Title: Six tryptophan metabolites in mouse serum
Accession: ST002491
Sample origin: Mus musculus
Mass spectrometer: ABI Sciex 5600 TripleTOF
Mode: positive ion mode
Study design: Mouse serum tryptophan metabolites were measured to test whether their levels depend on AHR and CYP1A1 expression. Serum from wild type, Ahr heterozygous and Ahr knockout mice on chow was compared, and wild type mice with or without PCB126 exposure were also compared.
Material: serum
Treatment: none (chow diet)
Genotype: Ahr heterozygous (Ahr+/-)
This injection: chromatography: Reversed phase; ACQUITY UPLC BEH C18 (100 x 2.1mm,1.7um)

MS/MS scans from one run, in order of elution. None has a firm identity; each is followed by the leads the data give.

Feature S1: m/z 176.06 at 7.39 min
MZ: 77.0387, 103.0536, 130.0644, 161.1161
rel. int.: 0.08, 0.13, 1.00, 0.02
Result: Reads as inorganic or metal-containing ion. A better scan would help confirm this. Estimated probability 0.78.

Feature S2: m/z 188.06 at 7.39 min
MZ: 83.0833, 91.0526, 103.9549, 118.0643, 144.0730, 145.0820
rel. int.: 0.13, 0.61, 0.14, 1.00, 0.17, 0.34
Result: Reads as inorganic or metal-containing ion. A better scan would help confirm this. Estimated probability 0.78.

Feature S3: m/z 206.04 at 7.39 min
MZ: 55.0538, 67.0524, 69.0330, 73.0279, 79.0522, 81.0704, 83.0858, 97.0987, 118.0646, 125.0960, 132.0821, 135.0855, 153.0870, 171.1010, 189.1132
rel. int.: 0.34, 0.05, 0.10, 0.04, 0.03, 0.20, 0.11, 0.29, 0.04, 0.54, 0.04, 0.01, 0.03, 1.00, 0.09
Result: Reads as inorganic or metal-containing ion. A better scan would help confirm this. Estimated probability 0.78.

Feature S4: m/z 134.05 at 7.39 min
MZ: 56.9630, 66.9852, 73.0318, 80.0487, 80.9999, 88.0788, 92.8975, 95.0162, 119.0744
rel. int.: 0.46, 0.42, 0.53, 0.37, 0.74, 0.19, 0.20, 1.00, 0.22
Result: Reads as inorganic or metal-containing ion. A better scan would help confirm this. Estimated probability 0.78.

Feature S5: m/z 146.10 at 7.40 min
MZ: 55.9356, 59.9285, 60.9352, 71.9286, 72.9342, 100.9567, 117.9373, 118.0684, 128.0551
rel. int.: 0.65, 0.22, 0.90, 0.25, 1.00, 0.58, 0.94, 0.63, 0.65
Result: Reads as inorganic or metal-containing ion. A better scan would help confirm this. Estimated probability 0.78.

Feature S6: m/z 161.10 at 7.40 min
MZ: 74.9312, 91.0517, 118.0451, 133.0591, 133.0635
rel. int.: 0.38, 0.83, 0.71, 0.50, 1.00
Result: Reads as inorganic or metal-containing ion. A better scan would help confirm this. Estimated probability 0.78.

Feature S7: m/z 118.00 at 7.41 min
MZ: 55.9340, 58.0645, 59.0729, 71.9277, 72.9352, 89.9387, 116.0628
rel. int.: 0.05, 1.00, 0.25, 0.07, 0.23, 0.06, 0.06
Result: Reads as inorganic or metal-containing ion. A better scan would help confirm this. Estimated probability 0.78.

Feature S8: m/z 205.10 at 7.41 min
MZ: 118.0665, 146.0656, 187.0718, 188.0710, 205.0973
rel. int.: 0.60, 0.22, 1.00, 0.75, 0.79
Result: Reads as inorganic or metal-containing ion. A better scan would help confirm this. Estimated probability 0.78.

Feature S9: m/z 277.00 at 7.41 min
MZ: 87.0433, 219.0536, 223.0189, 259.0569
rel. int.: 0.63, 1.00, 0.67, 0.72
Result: Reads as inorganic or metal-containing ion. A better scan would help confirm this. Estimated probability 0.78.

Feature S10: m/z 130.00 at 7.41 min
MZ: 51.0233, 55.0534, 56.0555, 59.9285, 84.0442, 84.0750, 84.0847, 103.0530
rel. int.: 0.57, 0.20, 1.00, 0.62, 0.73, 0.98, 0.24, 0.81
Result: Reads as inorganic or metal-containing ion. A better scan would help confirm this. Estimated probability 0.78.

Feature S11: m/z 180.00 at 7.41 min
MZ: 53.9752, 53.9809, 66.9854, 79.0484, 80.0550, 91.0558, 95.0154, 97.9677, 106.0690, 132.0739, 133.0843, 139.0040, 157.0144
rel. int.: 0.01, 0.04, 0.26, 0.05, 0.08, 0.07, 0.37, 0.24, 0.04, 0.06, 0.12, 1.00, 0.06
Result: Probably not a sample metabolite as such: calcium adduct ion, CaC6H8N2S+. Estimated probability 0.60.

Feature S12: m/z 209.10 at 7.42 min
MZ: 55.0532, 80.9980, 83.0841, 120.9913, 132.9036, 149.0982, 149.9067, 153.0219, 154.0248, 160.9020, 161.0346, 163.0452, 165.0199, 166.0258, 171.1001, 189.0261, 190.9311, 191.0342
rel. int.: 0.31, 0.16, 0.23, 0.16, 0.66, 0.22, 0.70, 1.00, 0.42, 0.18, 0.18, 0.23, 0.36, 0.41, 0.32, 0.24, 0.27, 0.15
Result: Reads as inorganic or metal-containing ion. A better scan would help confirm this. Estimated probability 0.78.

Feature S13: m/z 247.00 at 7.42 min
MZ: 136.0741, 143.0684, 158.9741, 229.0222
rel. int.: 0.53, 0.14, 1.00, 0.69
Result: Reads as inorganic or metal-containing ion. A better scan would help confirm this. Estimated probability 0.78.

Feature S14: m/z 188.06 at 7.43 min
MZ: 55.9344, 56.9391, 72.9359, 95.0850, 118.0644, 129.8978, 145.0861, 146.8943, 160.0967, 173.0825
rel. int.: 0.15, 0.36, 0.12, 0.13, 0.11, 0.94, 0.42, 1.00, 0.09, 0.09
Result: Reads as inorganic or metal-containing ion. Estimated probability 0.80.

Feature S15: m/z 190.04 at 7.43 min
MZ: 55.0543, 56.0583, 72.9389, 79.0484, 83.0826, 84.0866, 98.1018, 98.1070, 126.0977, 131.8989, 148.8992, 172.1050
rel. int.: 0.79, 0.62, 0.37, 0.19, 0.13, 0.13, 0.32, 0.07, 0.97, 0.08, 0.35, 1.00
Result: Reads as inorganic or metal-containing ion. A better scan would help confirm this. Estimated probability 0.78.

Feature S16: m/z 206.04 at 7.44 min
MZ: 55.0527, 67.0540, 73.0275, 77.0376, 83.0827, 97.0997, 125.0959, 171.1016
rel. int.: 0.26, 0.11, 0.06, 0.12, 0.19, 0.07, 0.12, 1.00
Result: Reads as inorganic or metal-containing ion. A better scan would help confirm this. Estimated probability 0.78.

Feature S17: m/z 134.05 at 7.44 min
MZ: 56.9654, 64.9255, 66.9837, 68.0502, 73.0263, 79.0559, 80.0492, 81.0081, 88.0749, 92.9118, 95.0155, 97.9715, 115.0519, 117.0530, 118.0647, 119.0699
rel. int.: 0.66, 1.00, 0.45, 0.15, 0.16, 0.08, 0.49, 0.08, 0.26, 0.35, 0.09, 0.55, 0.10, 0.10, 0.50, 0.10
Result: Reads as inorganic or metal-containing ion. A better scan would help confirm this. Estimated probability 0.78.

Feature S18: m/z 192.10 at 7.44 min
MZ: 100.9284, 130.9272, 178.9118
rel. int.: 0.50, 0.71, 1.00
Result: Reads as inorganic or metal-containing ion. A better scan would help confirm this. Estimated probability 0.78.

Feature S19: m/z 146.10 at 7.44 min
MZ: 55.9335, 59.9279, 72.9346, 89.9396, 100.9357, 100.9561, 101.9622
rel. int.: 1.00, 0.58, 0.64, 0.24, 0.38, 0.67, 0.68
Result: Reads as inorganic or metal-containing ion. Estimated probability 0.80.

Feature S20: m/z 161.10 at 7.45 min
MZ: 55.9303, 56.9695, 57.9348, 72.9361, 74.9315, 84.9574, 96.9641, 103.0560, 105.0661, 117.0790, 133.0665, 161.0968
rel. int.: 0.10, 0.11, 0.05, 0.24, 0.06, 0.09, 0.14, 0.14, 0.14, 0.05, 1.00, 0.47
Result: Reads as inorganic or metal-containing ion. A better scan would help confirm this. Estimated probability 0.78.

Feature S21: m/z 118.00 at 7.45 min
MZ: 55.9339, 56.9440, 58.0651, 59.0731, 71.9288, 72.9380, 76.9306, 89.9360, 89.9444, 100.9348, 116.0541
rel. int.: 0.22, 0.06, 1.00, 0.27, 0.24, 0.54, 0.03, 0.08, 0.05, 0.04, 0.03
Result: Reads as inorganic or metal-containing ion. Estimated probability 0.80.

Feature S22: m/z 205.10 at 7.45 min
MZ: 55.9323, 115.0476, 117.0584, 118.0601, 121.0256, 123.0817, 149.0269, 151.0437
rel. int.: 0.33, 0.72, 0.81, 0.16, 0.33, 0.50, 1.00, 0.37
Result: Reads as inorganic or metal-containing ion. A better scan would help confirm this. Estimated probability 0.78.

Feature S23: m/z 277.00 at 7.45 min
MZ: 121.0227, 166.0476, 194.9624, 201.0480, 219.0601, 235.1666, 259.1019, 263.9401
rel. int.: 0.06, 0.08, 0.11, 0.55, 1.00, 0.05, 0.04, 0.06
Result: Reads as inorganic or metal-containing ion. A better scan would help confirm this. Estimated probability 0.78.

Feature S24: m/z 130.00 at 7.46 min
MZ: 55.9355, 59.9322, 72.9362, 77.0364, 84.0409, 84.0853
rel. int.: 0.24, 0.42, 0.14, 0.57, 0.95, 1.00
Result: Reads as inorganic or metal-containing ion. A better scan would help confirm this. Estimated probability 0.78.

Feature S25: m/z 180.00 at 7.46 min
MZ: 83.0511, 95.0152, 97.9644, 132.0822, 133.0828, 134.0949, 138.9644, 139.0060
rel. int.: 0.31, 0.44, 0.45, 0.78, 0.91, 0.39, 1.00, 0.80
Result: Reads as inorganic or metal-containing ion. A better scan would help confirm this. Estimated probability 0.78.
